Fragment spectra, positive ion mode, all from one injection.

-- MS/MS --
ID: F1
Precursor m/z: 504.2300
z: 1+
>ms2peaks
70.0655 | 26 [C4H8N+]
72.0811 | 26 [C4H10N+]
83.0607 | 7 [C4H7N2+]
84.0446 | 26 [C4H6NO+]
84.0809 | 15 [C5H10N+]
86.0966 | 100 [C5H12N+]
88.0394 | 11 [C3H6NO2+]
101.0712 | 16 [C4H9N2O+]
102.0552 | 15 [C4H8NO2+]
129.1025 | 22
132.1023 | 9 [C6H14NO2+]
133.0609 | 10 [C4H9N2O3+]
143.1183 | 9 [C7H15N2O+]
173.1291 | 11 [C8H17N2O2+]
187.0715 | 12 [C7H11N2O4+]
199.1807 | 12 [C11H23N2O+]
201.1240 | 16 [C9H17N2O3+]
203.1030 | 8 [C8H15N2O4+]
212.1037 | 8 [C9H14N3O3+]
217.0822 | 7 [C8H13N2O5+]
229.1193 | 8 [C10H17N2O4+]
243.1345 | 7 [C11H19N2O4+]
ID: Ion formula probably C20H34N5O10+. This scan alone may not settle the call. RT 65 s.

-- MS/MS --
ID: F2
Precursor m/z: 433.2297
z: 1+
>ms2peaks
70.0655 | 16 [C4H8N+]
72.0812 | 64 [C4H10N+]
74.0606 | 8 [C3H8NO+]
84.0447 | 10 [C4H6NO+]
84.0810 | 7 [C5H10N+]
86.0966 | 100 [C5H12N+]
101.0710 | 7 [C4H9N2O+]
102.0550 | 17 [C4H8NO2+]
110.0712 | 10 [C5H8N3+]
127.0503 | 7 [C5H7N2O2+]
129.1025 | 11
132.1020 | 9 [C6H14NO2+]
143.1185 | 11 [C7H15N2O+]
159.1130 | 7 [C7H15N2O2+]
173.0561 | 8 [C6H9N2O4+]
173.1288 | 33 [C8H17N2O2+]
187.1072 | 8 [C8H15N2O3+]
201.1238 | 24 [C9H17N2O3+]
217.0815 | 8 [C8H13N2O5+]
229.1177 | 7 [C10H17N2O4+]
233.1502 | 7 [C10H21N2O4+]
243.1343 | 10 [C11H19N2O4+]
ID: Likely formula C18H32N4O8 ([M+H]+, ion C18H33N4O8+). RT 66 s.

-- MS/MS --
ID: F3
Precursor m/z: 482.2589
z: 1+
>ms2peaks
60.0450 | 6 [C2H6NO+]
70.0655 | 64 [C4H8N+]
72.0812 | 33 [C4H10N+]
74.0604 | 10 [C3H8NO+]
84.0446 | 7 [C4H6NO+]
84.0810 | 26 [C5H10N+]
86.0966 | 31 [C5H12N+]
102.0553 | 7 [C4H8NO2+]
110.0715 | 72 [C5H8N3+]
112.0870 | 15 [C5H10N3+]
120.0810 | 100 [C8H10N+]
121.0845 | 8
129.1024 | 15
136.0762 | 9 [C8H10NO+]
156.0773 | 24 [C6H10N3O2+]
166.0866 | 7 [C9H12NO2+]
229.1557 | 7
251.1502 | 7
295.1291 | 8 [C14H19N2O5+]
354.2023 | 18 [C17H28N3O5+]
438.2335 | 8
482.2586 | 68 [precursor]
ID: Ion formula probably C20H37N5NaO7+. RT 66 s.

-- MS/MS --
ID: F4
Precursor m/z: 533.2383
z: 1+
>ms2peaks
70.0655 | 100 [C4H8N+]
72.0811 | 11 [C4H10N+]
74.0603 | 11 [C3H8NO+]
84.0446 | 4 [C4H6NO+]
84.0811 | 4 [C5H10N+]
86.0965 | 9 [C5H12N+]
102.0552 | 4
129.0661 | 5 [C5H9N2O2+]
129.1021 | 6
141.1024 | 47 [C7H13N2O+]
143.0815 | 10 [C6H11N2O2+]
150.0586 | 9 [C5H12NO2S+]
169.0974 | 66 [C8H13N2O2+]
171.0766 | 9 [C7H11N2O3+]
181.0973 | 4
188.1034 | 8 [C7H14N3O3+]
201.0875 | 3
214.1194 | 4
216.0986 | 8 [C8H14N3O4+]
221.0957 | 14
318.1485 | 73 [C13H24N3O4S+]
319.1502 | 5
ID: Likely formula C21H36N6O8S ([M+H]+, ion C21H37N6O8S+). RT 67 s.
Possible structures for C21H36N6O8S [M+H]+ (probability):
- CSCCC(NC(=O)C(C)NC(=O)C1CCCN1C(=O)C(NC(=O)C(N)CC(N)=O)C(C)O)C(=O)O (in silico) 0.11
- none of these 0.89

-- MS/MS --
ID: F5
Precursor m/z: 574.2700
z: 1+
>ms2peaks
70.0655 | 100 [C4H8N+]
72.0811 | 37 [C4H10N+]
74.0604 | 6 [C3H8NO+]
84.0445 | 21 [C4H6NO+]
84.0810 | 19 [C5H10N+]
86.0967 | 63 [C5H12N+]
101.0712 | 26 [C4H9N2O+]
102.0552 | 16 [C4H8NO2+]
118.0865 | 7 [C5H12NO2+]
129.0662 | 8 [C5H9N2O2+]
129.1025 | 28
147.0762 | 6 [C5H11N2O3+]
171.1129 | 20 [C8H15N2O2+]
183.1495 | 7 [C10H19N2O+]
185.0925 | 6 [C8H13N2O3+]
199.1080 | 16 [C9H15N2O3+]
200.1034 | 17 [C8H14N3O3+]
201.1241 | 9 [C9H17N2O3+]
215.1390 | 18 [C10H19N2O3+]
216.0985 | 7 [C8H14N3O4+]
229.1185 | 8 [C10H17N2O4+]
244.0936 | 7 [C9H14N3O5+]
ID: Likely formula C24H39N5O11 ([M+H]+, ion C24H40N5O11+). RT 68 s.

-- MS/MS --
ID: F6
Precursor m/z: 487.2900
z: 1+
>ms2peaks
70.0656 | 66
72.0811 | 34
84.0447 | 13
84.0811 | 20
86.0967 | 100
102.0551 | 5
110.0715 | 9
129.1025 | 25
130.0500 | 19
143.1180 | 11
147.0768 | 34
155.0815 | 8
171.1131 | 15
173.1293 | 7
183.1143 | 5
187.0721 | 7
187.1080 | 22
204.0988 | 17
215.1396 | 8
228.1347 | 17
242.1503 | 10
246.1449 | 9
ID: By mass alone: 171.1131 C8H15N2O2+, 147.0768 C5H11N2O3+, 143.1180 C7H15N2O+, 130.0500 C5H8NO3+, 110.0715 C5H8N3+, 86.0967 C5H12N+, 84.0811 C5H10N+, 84.0447 C4H6NO+, 72.0811 C4H10N+, 70.0656 C4H8N+. No formula scored well. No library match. RT 69 s.

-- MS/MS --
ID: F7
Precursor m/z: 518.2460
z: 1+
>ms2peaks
70.0656 | 42 [C4H8N+]
72.0812 | 100 [C4H10N+]
84.0446 | 41 [C4H6NO+]
84.0810 | 18 [C5H10N+]
86.0967 | 97 [C5H12N+]
88.0395 | 30 [C3H6NO2+]
101.0714 | 22 [C4H9N2O+]
102.0551 | 26 [C4H8NO2+]
110.0717 | 13 [C5H8N3+]
129.0663 | 29 [C5H9N2O2+]
129.1023 | 24
147.0767 | 12 [C5H11N2O3+]
159.0771 | 14 [C6H11N2O3+]
169.0611 | 13 [C7H9N2O3+]
187.0717 | 15 [C7H11N2O4+]
187.1081 | 31 [C8H15N2O3+]
197.1287 | 15 [C10H17N2O2+]
201.0881 | 15 [C8H13N2O4+]
243.1348 | 17 [C11H19N2O4+]
284.0884 | 15 [C11H14N3O6+]
302.0989 | 16 [C11H16N3O7+]
355.1625 | 12 [C15H23N4O6+]
ID: Likely formula C21H35N5O10 ([M+H]+, ion C21H36N5O10+). RT 69 s.

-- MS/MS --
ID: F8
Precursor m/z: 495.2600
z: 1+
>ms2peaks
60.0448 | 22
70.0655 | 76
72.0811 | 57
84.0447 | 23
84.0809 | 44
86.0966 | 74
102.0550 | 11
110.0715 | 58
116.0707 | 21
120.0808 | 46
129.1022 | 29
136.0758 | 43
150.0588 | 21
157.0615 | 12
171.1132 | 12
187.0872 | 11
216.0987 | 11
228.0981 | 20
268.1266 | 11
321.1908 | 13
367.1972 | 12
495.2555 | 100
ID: By mass alone: 171.1132 C8H15N2O2+, 136.0758 C8H10NO+, 120.0808 C8H10N+, 116.0707 C5H10NO2+, 110.0715 C5H8N3+, 102.0550 C4H8NO2+, 86.0966 C5H12N+, 84.0809 C5H10N+, 84.0447 C4H6NO+, 72.0811 C4H10N+, 70.0655 C4H8N+, 60.0448 C2H6NO+. No formula scored well. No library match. RT 69 s.

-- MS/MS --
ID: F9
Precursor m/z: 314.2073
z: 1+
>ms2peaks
70.0656 | 100 [C4H8N+]
72.0812 | 21 [C4H10N+]
84.0446 | 3
84.0809 | 4
86.0967 | 26 [C5H12N+]
110.0716 | 7 [C5H8N3+]
129.1028 | 3
156.0772 | 5 [C6H10N3O2+]
169.1339 | 71 [C9H17N2O+]
197.1289 | 35 [C10H17N2O2+]
201.1239 | 5 [C9H17N2O3+]
215.1399 | 9 [C10H19N2O3+]
217.1552 | 8 [C10H21N2O3+]
314.2078 | 6 [precursor]
ID: Tentatively Pro-Val-Val, CC(C)C(NC(=O)C(NC(=O)C1CCCN1)C(C)C)C(=O)O or a related isomer (C15H27N3O4, [M+H]+). RT 70 s.
Possible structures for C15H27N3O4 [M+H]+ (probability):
- Pro-Val-Val, CC(C)C(NC(=O)C(NC(=O)C1CCCN1)C(C)C)C(=O)O 0.62
- none of these 0.38

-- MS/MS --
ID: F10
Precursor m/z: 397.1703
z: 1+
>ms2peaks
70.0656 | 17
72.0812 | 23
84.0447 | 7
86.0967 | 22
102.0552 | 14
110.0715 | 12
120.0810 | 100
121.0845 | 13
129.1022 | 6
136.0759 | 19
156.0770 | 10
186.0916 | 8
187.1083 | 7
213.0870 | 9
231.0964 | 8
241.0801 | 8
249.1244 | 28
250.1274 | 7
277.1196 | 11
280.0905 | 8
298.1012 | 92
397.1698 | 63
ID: By mass alone: 156.0770 C6H10N3O2+, 136.0759 C8H10NO+, 120.0810 C8H10N+, 110.0715 C5H8N3+, 102.0552 C4H8NO2+, 86.0967 C5H12N+, 84.0447 C4H6NO+, 72.0812 C4H10N+, 70.0656 C4H8N+. No formula scored well. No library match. RT 70 s.

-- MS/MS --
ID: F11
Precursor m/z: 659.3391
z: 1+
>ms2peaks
70.0655 | 100 [C4H8N+]
72.0813 | 18 [C4H10N+]
81.0335 | 5 [C5H5O+]
84.0446 | 7 [C4H6NO+]
84.0809 | 5 [C5H10N+]
86.0968 | 22 [C5H12N+]
101.0706 | 5 [C4H9N2O+]
103.9335 | 5
110.0715 | 10 [C5H8N3+]
129.1027 | 11
131.0820 | 7 [C5H11N2O2+]
136.0620 | 5 [C5H6N5+]
141.1028 | 26 [C7H13N2O+]
147.0766 | 5 [C5H11N2O3+]
159.0768 | 18 [C6H11N2O3+]
169.0970 | 38 [C8H13N2O2+]
175.1086 | 10 [C7H15N2O3+]
252.1337 | 9 [C12H18N3O3+]
256.1289 | 5 [C11H18N3O4+]
270.1469 | 9 [C13H16N7+]
333.1800 | 7
501.2650 | 23
ID: Likely formula C27H46N8O11 ([M+H]+, ion C27H47N8O11+). Class: Polypeptides. RT 70 s.

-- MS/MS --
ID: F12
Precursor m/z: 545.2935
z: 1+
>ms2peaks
70.0655 | 77 [C4H8N+]
72.0812 | 53 [C4H10N+]
84.0447 | 9 [C4H6NO+]
84.0812 | 24 [C5H10N+]
86.0967 | 100 [C5H12N+]
87.0554 | 5 [C3H7N2O+]
102.0554 | 16 [C4H8NO2+]
110.0718 | 16 [C5H8N3+]
129.1026 | 30
130.0503 | 9 [C5H8NO3+]
143.1185 | 7 [C7H15N2O+]
147.0769 | 29 [C5H11N2O3+]
155.0818 | 19 [C7H11N2O2+]
157.0976 | 9 [C7H13N2O2+]
185.1658 | 8 [C10H21N2O+]
187.1082 | 21 [C8H15N2O3+]
201.0874 | 24 [C8H13N2O4+]
203.1029 | 7 [C8H15N2O4+]
213.1605 | 5 [C11H21N2O2+]
215.1031 | 9 [C9H15N2O4+]
229.1173 | 7
246.1457 | 9 [C10H20N3O4+]
ID: Likely formula C23H40N6O9 ([M+H]+, ion C23H41N6O9+). Class: Polypeptides. This scan alone may not settle the call. RT 71 s.

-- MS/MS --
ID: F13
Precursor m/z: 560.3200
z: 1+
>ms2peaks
70.0655 | 100 [C4H8N+]
72.0811 | 61 [C4H10N+]
84.0446 | 11 [C4H6NO+]
84.0811 | 30 [C5H10N+]
86.0966 | 92 [C5H12N+]
87.0555 | 25 [C3H7N2O+]
110.0713 | 46 [C5H8N3+]
116.0710 | 9 [C5H10NO2+]
126.0553 | 21 [C6H8NO2+]
129.1028 | 41
173.0924 | 9 [C7H13N2O3+]
173.1289 | 20 [C8H17N2O2+]
175.1195 | 9 [C6H15N4O2+]
185.0925 | 12 [C8H13N2O3+]
187.0710 | 8 [C7H11N2O4+]
195.1133 | 21 [C10H15N2O2+]
213.1237 | 81 [C10H17N2O3+]
244.0923 | 10 [C9H14N3O5+]
272.1712 | 20 [C11H22N5O3+]
310.1769 | 70
311.1783 | 8
343.1606 | 8
ID: Likely formula C27H41N7O6 ([M+H]+, ion C27H42N7O6+). RT 71 s.

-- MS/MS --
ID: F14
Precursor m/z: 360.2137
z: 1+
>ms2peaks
69.0704 | 2
70.0655 | 6 [C4H8N+]
72.0812 | 11 [C4H10N+]
84.0448 | 3
84.0809 | 8 [C5H10N+]
86.0966 | 100 [C5H12N+]
87.1000 | 2
88.0394 | 2
110.0715 | 2
120.0811 | 3
129.1024 | 14
130.0865 | 2
147.1132 | 3
157.1338 | 3
199.1808 | 32 [C11H23N2O+]
227.1760 | 9 [C12H23N2O2+]
247.1294 | 7 [C10H19N2O5+]
ID: Likely formula C16H29N3O6 ([M+H]+, ion C16H30N3O6+). RT 71 s.
Possible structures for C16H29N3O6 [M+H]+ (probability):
- Ile-Ile-Asp, CCC(C)C(N)C(=O)NC(C(=O)NC(CC(=O)O)C(=O)O)C(C)CC 0.11
- Ile-Leu-Asp, CCC(C)C(N)C(=O)NC(CC(C)C)C(=O)NC(CC(=O)O)C(=O)O 0.09
- Leu-Ile-Asp, CCC(C)C(NC(=O)C(N)CC(C)C)C(=O)NC(CC(=O)O)C(=O)O 0.08
- Leu-Leu-Asp, CC(C)CC(N)C(=O)NC(CC(C)C)C(=O)NC(CC(=O)O)C(=O)O 0.06
- none of these 0.66

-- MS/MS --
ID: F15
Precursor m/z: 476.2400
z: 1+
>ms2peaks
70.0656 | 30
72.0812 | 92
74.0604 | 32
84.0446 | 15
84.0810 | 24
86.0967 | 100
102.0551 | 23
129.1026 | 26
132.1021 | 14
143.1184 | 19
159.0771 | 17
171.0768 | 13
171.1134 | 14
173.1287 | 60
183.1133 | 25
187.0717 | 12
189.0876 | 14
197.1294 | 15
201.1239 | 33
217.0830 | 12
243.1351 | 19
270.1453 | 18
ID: By mass alone: 173.1287 C8H17N2O2+, 171.1134 C8H15N2O2+, 171.0768 C7H11N2O3+, 159.0771 C6H11N2O3+, 143.1184 C7H15N2O+, 132.1021 C6H14NO2+, 102.0551 C4H8NO2+, 86.0967 C5H12N+, 84.0810 C5H10N+, 84.0446 C4H6NO+, 74.0604 C3H8NO+, 72.0812 C4H10N+, 70.0656 C4H8N+. Candidate ion formulas, none certain: C24H34N3O7+ (score 0.17, explains 100%). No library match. RT 72 s.

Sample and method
Source: Mus musculus
MS platform: Q Exactive
Material: jejunum
Extract: methanol-water (1:1)
Method: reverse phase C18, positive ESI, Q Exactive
Study: ABX 3D Mouse Plates 1-16
